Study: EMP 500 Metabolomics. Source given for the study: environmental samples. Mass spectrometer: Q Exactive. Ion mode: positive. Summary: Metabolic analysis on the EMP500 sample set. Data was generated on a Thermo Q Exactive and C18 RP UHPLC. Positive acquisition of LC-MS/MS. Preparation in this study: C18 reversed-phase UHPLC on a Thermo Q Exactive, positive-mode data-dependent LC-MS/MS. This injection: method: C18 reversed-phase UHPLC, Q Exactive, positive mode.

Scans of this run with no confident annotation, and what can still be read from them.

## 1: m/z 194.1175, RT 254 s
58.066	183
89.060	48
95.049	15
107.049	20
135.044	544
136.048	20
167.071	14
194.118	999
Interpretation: Ion C11H16NO2+, likely [M]+ of C11H16NO2; structure open. Estimated probability 0.88.
Fragment ions: 58.066 = C3H8N+; 135.044 = C8H7O2+ loss of C3H9N; 194.118 = precursor
Candidates for C11H16NO2 [M]+, with the chance of each: (4-carboxyphenyl)methyl-trimethylazanium, C[N+](C)(C)Cc1ccc(C(=O)O)cc1 (57%); (3-carboxyphenyl)methyl-trimethylazanium, C[N+](C)(C)Cc1cccc(C(=O)O)c1 (6%); none of these (37%)

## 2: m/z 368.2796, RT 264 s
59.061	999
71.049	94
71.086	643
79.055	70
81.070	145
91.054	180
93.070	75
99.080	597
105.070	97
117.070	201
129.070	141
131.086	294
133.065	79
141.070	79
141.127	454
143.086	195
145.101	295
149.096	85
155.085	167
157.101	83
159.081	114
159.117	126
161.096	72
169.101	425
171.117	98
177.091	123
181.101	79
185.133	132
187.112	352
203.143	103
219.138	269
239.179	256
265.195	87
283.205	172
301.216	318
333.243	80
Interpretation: Ion C21H38NO4+, likely [M+NH4]+ of C21H34O4; structure open. Estimated probability 0.96.
Fragment ions: 71.049 = C4H7O+; 71.086 = C5H11+; 79.055 = C6H7+; 81.070 = C6H9+; 91.054 = C7H7+; 93.070 = C7H9+; 99.080 = C6H11O+; 105.070 = C8H9+; 117.070 = C9H9+; 129.070 = C10H9+; 131.086 = C10H11+; 133.065 = C9H9O+; 141.070 = C11H9+; 141.127 = C9H17O+; 143.086 = C11H11+; 145.101 = C11H13+; 149.096 = C10H13O+; 155.085 = C12H11+; 157.101 = C12H13+; 159.081 = C11H11O+; 159.117 = C12H15+; 161.096 = C11H13O+; 169.101 = C13H13+; 171.117 = C13H15+; 177.091 = C11H13O2+; 181.101 = C14H13+; 185.133 = C14H17+; 187.112 = C13H15O+; 239.179 = C18H23+; 265.195 = C20H25+; 283.205 = C20H27O+ loss of CH11NO3; 301.216 = C20H29O2+ loss of CH9NO2; 333.243 = C21H33O3+ loss of H2O + NH3

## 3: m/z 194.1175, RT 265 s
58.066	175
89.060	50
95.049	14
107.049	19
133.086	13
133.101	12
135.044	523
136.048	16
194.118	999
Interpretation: Ion C11H16NO2+, likely [M]+ of C11H16NO2; structure open. Estimated probability 0.87.
Fragment ions: 58.066 = C3H8N+; 135.044 = C8H7O2+ loss of C3H9N; 194.118 = precursor
Candidates for C11H16NO2 [M]+, with the chance of each: (4-carboxyphenyl)methyl-trimethylazanium, C[N+](C)(C)Cc1ccc(C(=O)O)cc1 (57%); (3-carboxyphenyl)methyl-trimethylazanium, C[N+](C)(C)Cc1cccc(C(=O)O)c1 (6%); none of these (37%)

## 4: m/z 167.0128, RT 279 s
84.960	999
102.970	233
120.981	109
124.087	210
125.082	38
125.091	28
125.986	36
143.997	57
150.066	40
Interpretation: Probably not a sample metabolite as such: calcium adduct ion, CaC5H7N2O2+. Estimated probability 0.89.

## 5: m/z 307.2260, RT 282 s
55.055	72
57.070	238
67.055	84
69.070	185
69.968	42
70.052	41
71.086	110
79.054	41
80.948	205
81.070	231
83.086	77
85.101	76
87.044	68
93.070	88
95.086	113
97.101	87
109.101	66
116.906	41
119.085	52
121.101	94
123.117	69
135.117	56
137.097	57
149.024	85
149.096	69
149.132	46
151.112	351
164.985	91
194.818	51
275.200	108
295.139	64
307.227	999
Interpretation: Best ion formula, uncertain: C19H31O3+. Estimated probability 0.84.
Fragment ions: 55.055 = C4H7+; 57.070 = C4H9+; 67.055 = C5H7+; 69.070 = C5H9+; 71.086 = C5H11+; 79.054 = C6H7+; 81.070 = C6H9+; 83.086 = C6H11+; 85.101 = C6H13+; 87.044 = C4H7O2+; 93.070 = C7H9+; 95.086 = C7H11+; 97.101 = C7H13+; 109.101 = C8H13+; 119.085 = C9H11+; 121.101 = C9H13+; 123.117 = C9H15+; 135.117 = C10H15+; 137.097 = C9H13O+; 149.096 = C10H13O+; 149.132 = C11H17+; 151.112 = C10H15O+; 275.200 = C18H27O2+ loss of CH4O; 307.227 = precursor

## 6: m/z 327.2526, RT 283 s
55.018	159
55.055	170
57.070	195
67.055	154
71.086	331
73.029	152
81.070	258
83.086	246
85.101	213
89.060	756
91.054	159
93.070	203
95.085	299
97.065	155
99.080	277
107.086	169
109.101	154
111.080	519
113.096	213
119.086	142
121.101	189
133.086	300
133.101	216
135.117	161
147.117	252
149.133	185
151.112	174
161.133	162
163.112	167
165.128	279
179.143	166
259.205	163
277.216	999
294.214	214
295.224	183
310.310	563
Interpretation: Ion C19H35O4+, likely [M+H]+ of C19H34O4; structure open. Estimated probability 0.83.
Fragment ions: 55.018 = C3H3O+; 55.055 = C4H7+; 57.070 = C4H9+; 67.055 = C5H7+; 71.086 = C5H11+; 73.029 = C3H5O2+; 81.070 = C6H9+; 83.086 = C6H11+; 85.101 = C6H13+; 91.054 = C7H7+; 93.070 = C7H9+; 95.085 = C7H11+; 97.065 = C6H9O+; 99.080 = C6H11O+; 107.086 = C8H11+; 109.101 = C8H13+; 111.080 = C7H11O+; 113.096 = C7H13O+; 119.086 = C9H11+; 121.101 = C9H13+; 133.101 = C10H13+; 135.117 = C10H15+; 147.117 = C11H15+; 149.133 = C11H17+; 151.112 = C10H15O+; 161.133 = C12H17+; 163.112 = C11H15O+; 165.128 = C11H17O+; 179.143 = C12H19O+; 259.205 = C18H27O+ loss of CH8O3; 277.216 = C18H29O2+ loss of CH6O2

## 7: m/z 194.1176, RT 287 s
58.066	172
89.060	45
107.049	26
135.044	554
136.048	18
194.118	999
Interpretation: Ion C11H16NO2+, likely [M]+ of C11H16NO2; structure open. Estimated probability 0.88.
Fragment ions: 58.066 = C3H8N+; 107.049 = C7H7O+ loss of C4H9NO; 135.044 = C8H7O2+ loss of C3H9N; 194.118 = precursor
Candidates for C11H16NO2 [M]+, with the chance of each: (4-carboxyphenyl)methyl-trimethylazanium, C[N+](C)(C)Cc1ccc(C(=O)O)cc1 (57%); (3-carboxyphenyl)methyl-trimethylazanium, C[N+](C)(C)Cc1cccc(C(=O)O)c1 (6%); none of these (37%)

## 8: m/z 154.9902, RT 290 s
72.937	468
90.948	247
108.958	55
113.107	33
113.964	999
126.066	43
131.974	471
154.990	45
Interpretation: Likely inorganic or metal-containing ion. Estimated probability 0.80.

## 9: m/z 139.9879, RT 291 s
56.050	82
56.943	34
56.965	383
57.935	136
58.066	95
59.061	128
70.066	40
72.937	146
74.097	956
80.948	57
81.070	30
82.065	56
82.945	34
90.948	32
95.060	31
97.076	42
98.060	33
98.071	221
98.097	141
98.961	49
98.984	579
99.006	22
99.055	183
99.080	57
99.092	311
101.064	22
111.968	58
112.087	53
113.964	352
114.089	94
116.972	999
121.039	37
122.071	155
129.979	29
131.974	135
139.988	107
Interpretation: Likely inorganic or metal-containing ion. Estimated probability 0.80.

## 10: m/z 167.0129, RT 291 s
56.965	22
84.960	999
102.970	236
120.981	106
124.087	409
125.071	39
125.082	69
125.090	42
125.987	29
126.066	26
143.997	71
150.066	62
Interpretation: Probably not a sample metabolite as such: calcium adduct ion, CaC5H7N2O2+. Estimated probability 0.89.

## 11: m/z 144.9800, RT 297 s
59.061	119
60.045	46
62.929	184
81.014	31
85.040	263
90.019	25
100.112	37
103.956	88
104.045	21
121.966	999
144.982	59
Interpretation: Unknown.

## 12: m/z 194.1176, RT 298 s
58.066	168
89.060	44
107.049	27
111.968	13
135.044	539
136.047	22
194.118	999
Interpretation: Ion C11H16NO2+, likely [M]+ of C11H16NO2; structure open. Estimated probability 0.88.
Fragment ions: 58.066 = C3H8N+; 107.049 = C7H7O+ loss of C4H9NO; 135.044 = C8H7O2+ loss of C3H9N; 194.118 = precursor
Candidates for C11H16NO2 [M]+, with the chance of each: (4-carboxyphenyl)methyl-trimethylazanium, C[N+](C)(C)Cc1ccc(C(=O)O)cc1 (57%); (3-carboxyphenyl)methyl-trimethylazanium, C[N+](C)(C)Cc1cccc(C(=O)O)c1 (6%); none of these (37%)

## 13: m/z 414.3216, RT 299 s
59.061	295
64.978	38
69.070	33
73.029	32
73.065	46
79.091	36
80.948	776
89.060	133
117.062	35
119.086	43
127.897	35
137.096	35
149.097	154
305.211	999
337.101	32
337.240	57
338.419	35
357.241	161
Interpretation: Best ion formula, uncertain: C23H44NO5+. A better scan would help confirm this. Some main peaks are unassigned, so the spectrum may be mixed.

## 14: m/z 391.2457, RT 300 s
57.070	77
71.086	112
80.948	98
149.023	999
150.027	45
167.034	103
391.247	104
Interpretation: Ion C23H35O5+, likely [M+H]+ of C23H34O5; structure open. A better scan would help confirm this. Estimated probability 0.80.
Fragment ions: 57.070 = C4H9+; 71.086 = C5H11+; 149.023 = C8H5O3+; 167.034 = C8H7O4+; 391.247 = precursor

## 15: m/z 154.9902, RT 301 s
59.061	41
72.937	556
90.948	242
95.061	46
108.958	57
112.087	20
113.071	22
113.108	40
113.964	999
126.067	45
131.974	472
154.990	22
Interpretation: Likely inorganic or metal-containing ion. Estimated probability 0.80.

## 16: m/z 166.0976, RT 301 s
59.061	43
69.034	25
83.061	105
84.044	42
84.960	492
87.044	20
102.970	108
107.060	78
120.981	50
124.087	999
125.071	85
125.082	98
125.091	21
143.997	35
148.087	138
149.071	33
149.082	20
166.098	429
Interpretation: Best ion formula, uncertain: C8H12N3O+. Estimated probability 0.68.
Fragment ions: 59.061 = C2H7N2+; 83.061 = C4H7N2+ loss of C4H5NO; 84.044 = C4H6NO+ loss of C4H6N2; 107.060 = C6H7N2+ loss of C2H5NO; 124.087 = C6H10N3+ loss of C2H2O; 125.071 = C6H9N2O+ loss of C2H3N; 148.087 = C8H10N3+ loss of H2O; 166.098 = precursor
Candidates for C8H11N3O [M+H]+, with the chance of each: N-(4,6-dimethylpyrimidin-2-yl)acetamide, CC(=O)Nc1nc(C)cc(C)n1 (4%); 1-(4,6-dimethyl-1,3,5-triazin-2-yl)propan-2-one, CC(=O)Cc1nc(C)nc(C)n1 (3%); N-(2,6-dimethylpyrimidin-4-yl)acetamide, CC(=O)Nc1cc(C)nc(C)n1 (in silico) (3%); none of these (90%)
